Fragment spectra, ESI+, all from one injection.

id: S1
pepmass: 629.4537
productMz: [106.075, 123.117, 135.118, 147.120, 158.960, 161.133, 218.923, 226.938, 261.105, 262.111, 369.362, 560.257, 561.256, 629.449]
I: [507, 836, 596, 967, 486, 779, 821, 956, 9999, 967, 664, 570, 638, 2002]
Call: Low-mass fragments fit 161.133 C12H17+, 135.118 C10H15+. No confident formula. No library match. It comes off at 10.6 min.

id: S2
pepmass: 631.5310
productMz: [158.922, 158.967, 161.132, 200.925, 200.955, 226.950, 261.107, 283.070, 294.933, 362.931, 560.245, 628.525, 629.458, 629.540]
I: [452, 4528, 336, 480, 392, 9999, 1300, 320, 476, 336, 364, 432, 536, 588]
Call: Likely inorganic or metal-containing ion. A better scan would help confirm this. It comes off at 10.8 min.

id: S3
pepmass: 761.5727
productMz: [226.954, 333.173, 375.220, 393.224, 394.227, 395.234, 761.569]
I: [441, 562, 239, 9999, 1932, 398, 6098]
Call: Tentative composition C47H78NaO6+. Class: Steroids and steroid derivatives. It comes off at 11.6 min.
Candidates for C47H78O6 [M+Na]+, with the chance of each: 44% CCCCCC(O)C=CC1C(O)CC(O)C1CC(=O)CCCCC(=O)OC1CCC2(C)C(=CCC3C2CCC2(C)C(C(C)CCCC(C)C)CCC32)C1; 4% CCCCCC(O)C=CC1OC(O)CC(O)C1CC=CCCCC(=O)OC1CCC2(C)C(=CCC3C2CCC2(C)C(C(C)CCCC(C)C)CCC32)C1; 52% none of these
Peaks: m/z 333.173 C19H25O5+; m/z 761.569 C47H78NaO6+ precursor

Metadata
Source given for the study: animalia
Acquired on: maXis
Preparation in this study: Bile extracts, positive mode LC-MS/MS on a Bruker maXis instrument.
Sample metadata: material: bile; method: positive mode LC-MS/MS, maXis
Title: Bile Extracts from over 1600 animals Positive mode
Keywords: Bile Acids, Animals, Bile Salts
